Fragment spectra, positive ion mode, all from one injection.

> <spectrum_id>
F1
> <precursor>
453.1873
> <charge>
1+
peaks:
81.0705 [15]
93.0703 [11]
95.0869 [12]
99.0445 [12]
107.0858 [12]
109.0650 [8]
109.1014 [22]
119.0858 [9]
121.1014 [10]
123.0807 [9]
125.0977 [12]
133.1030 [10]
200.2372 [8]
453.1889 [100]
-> The ion is C24H30NaO7+. Another ion of the same compound would help confirm this. Retention time: 4.7 min.

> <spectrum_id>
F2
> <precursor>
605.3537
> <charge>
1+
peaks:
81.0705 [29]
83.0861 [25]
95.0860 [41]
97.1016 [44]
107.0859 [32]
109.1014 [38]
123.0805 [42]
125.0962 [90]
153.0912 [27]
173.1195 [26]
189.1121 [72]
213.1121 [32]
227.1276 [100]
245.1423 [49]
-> Tentative composition C30H53O12+. Retention time: 4.6 min.
Peaks: 227.1276 C12H19O4+; 213.1121 C11H17O4+; 189.1121 C9H17O4+; 153.0912 C9H13O2+; 125.0962 C8H13O+; 123.0805 C8H11O+; 109.1014 C8H13+; 107.0859 C8H11+; 97.1016 C7H13+; 95.0860 C7H11+; 83.0861 C6H11+; 81.0705 C6H9+

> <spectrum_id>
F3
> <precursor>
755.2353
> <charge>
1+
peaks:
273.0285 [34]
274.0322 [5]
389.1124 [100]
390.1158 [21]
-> Formula candidates: C29H43N2O21+, score 0.12. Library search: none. Retention time: 4.5 min.

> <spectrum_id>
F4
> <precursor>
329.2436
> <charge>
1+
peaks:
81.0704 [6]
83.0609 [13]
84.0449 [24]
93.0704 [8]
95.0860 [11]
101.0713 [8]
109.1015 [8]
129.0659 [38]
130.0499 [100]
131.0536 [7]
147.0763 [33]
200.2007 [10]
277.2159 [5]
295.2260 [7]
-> Likely 5-amino-2-(dodecanoylamino)-5-oxopentanoic acid, CCCCCCCCCCCC(=O)NC(CCC(N)=O)C(=O)O or a close isomer (C17H32N2O4, [M+H]+). Likely class: Carboxylic acids and derivatives. Retention time: 4.6 min.
Peaks: 200.2007 C12H26NO+; 147.0763 C5H11N2O3+; 130.0499 C5H8NO3+; 129.0659 C5H9N2O2+; 109.1015 C8H13+; 101.0713 C4H9N2O+; 95.0860 C7H11+; 93.0704 C7H9+; 84.0449 C4H6NO+; 83.0609 C4H7N2+; 81.0704 C6H9+
Ranked candidates for C17H32N2O4 [M+H]+: 5-amino-2-(dodecanoylamino)-5-oxopentanoic acid, CCCCCCCCCCCC(=O)NC(CCC(N)=O)C(=O)O (0.89); something else (0.11)

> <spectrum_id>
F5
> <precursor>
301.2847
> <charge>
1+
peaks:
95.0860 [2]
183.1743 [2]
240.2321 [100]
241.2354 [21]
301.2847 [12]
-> Likely lauramidopropyl dimethylamine oxide, CCCCCCCCCCCC(=O)NCCC[N+](C)(C)[O-] or a close isomer (C17H36N2O2, [M+H]+). Likely class: Fatty Acyls. Retention time: 4.5 min.
Peaks: 301.2847 C17H37N2O2+ precursor; 240.2321 C15H30NO+
Ranked candidates for C17H36N2O2 [M+H]+: lauramidopropyl dimethylamine oxide, CCCCCCCCCCCC(=O)NCCC[N+](C)(C)[O-] (0.76); something else (0.24)

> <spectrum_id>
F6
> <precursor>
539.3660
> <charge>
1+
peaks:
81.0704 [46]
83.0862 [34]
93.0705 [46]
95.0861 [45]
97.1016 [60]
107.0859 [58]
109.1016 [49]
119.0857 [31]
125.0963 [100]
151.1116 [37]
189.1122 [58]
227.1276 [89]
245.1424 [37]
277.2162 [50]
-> Fragments with one fitting formula: 125.0963 C8H13O+, 119.0857 C9H11+, 109.1016 C8H13+, 107.0859 C8H11+, 97.1016 C7H13+, 95.0861 C7H11+, 93.0705 C7H9+, 83.0862 C6H11+, 81.0704 C6H9+. No confident formula. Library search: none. Retention time: 4.5 min.

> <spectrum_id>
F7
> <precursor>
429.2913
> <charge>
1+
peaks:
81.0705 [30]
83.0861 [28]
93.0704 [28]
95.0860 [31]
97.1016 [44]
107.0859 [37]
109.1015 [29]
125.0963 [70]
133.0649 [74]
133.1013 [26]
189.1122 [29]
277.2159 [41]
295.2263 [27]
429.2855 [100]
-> Fragments with one fitting formula: 133.1013 C10H13+, 125.0963 C8H13O+, 109.1015 C8H13+, 107.0859 C8H11+, 97.1016 C7H13+, 95.0860 C7H11+, 93.0704 C7H9+, 83.0861 C6H11+, 81.0705 C6H9+. No confident formula. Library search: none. Retention time: 4.6 min.

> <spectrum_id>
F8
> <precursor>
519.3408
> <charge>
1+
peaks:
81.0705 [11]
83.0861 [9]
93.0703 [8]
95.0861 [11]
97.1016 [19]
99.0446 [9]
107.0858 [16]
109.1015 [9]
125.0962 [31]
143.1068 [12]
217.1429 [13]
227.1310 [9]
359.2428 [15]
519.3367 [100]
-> Fragments with one fitting formula: 143.1068 C8H15O2+, 125.0962 C8H13O+, 109.1015 C8H13+, 107.0858 C8H11+, 99.0446 C5H7O2+, 97.1016 C7H13+, 95.0861 C7H11+, 93.0703 C7H9+, 83.0861 C6H11+, 81.0705 C6H9+. Formula candidates: C29H47N2O6+, score 0.31. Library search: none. Retention time: 4.5 min.

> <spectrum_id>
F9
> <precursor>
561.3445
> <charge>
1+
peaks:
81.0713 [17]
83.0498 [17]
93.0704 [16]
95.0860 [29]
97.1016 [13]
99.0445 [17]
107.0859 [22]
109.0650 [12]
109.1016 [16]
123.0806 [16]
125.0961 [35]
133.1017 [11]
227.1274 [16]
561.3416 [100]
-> Fragments with one fitting formula: 133.1017 C10H13+, 125.0961 C8H13O+, 123.0806 C8H11O+, 109.1016 C8H13+, 109.0650 C7H9O+, 107.0859 C8H11+, 99.0445 C5H7O2+, 97.1016 C7H13+, 95.0860 C7H11+, 93.0704 C7H9+, 83.0498 C5H7O+. No confident formula. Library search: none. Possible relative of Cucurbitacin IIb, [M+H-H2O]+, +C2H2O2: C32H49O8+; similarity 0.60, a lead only. Retention time: 4.6 min.

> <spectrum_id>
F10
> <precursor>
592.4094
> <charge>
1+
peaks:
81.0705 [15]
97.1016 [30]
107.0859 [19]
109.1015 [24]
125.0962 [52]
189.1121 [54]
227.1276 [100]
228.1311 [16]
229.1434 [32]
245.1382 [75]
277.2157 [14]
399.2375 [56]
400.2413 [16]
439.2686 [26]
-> Fragments with one fitting formula: 125.0962 C8H13O+, 109.1015 C8H13+, 107.0859 C8H11+, 97.1016 C7H13+, 81.0705 C6H9+. No confident formula. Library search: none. Retention time: 4.5 min.

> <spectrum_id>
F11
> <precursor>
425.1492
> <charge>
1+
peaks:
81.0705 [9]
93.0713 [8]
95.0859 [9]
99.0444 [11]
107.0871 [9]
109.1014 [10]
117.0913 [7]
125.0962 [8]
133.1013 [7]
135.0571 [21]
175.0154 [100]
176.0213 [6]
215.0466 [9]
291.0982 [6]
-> Fragments with one fitting formula: 133.1013 C10H13+, 125.0962 C8H13O+, 117.0913 C6H13O2+, 109.1014 C8H13+, 99.0444 C5H7O2+, 95.0859 C7H11+, 81.0705 C6H9+. No confident formula. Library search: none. Retention time: 4.7 min.

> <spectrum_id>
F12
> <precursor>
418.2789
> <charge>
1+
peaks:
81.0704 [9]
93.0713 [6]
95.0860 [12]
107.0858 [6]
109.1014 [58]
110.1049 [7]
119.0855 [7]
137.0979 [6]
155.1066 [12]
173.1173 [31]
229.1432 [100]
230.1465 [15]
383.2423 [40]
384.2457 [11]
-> Tentative composition C21H40NO7+. Retention time: 4.7 min.
Peaks: 383.2423 C21H35O6+; 229.1432 C12H21O4+; 173.1173 C9H17O3+; 155.1066 C9H15O2+; 119.0855 C9H11+; 109.1014 C8H13+; 107.0858 C8H11+; 95.0860 C7H11+; 81.0704 C6H9+

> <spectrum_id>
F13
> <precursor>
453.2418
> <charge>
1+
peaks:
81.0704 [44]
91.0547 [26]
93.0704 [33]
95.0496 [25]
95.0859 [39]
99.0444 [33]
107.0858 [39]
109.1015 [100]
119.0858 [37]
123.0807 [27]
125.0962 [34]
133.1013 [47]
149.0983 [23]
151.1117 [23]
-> Fragments with one fitting formula: 133.1013 C10H13+, 125.0962 C8H13O+, 123.0807 C8H11O+, 119.0858 C9H11+, 109.1015 C8H13+, 107.0858 C8H11+, 99.0444 C5H7O2+, 95.0859 C7H11+, 95.0496 C6H7O+, 93.0704 C7H9+, 91.0547 C7H7+, 81.0704 C6H9+. Formula candidates: C23H37N2O5S+, score 0.40. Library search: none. Retention time: 4.6 min.

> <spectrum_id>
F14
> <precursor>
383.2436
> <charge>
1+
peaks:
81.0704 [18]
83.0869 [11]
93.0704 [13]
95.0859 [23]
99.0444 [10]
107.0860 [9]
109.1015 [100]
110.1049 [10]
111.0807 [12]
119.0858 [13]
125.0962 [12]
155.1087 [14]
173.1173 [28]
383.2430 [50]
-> Tentative composition C21H35O6+. Retention time: 4.7 min.
Peaks: 383.2430 C21H35O6+ precursor; 173.1173 C9H17O3+; 125.0962 C8H13O+; 119.0858 C9H11+; 111.0807 C7H11O+; 109.1015 C8H13+; 107.0860 C8H11+; 99.0444 C5H7O2+; 95.0859 C7H11+; 93.0704 C7H9+; 81.0704 C6H9+

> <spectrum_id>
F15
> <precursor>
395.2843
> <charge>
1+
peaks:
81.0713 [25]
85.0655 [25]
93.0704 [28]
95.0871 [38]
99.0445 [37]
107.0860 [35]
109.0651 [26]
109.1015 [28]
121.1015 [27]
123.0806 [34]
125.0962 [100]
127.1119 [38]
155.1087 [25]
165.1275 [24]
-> Fragments with one fitting formula: 165.1275 C11H17O+, 127.1119 C8H15O+, 125.0962 C8H13O+, 123.0806 C8H11O+, 121.1015 C9H13+, 109.1015 C8H13+, 109.0651 C7H9O+, 107.0860 C8H11+, 99.0445 C5H7O2+, 93.0704 C7H9+, 85.0655 C5H9O+. No confident formula. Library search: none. Retention time: 4.6 min.

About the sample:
Organism: Homo sapiens
Acquired on: Q Exactive
Preparation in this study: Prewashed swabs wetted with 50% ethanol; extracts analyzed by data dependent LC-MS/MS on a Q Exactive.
Extract: 50% ethanol swab
Material: skin and surface swab
Dataset: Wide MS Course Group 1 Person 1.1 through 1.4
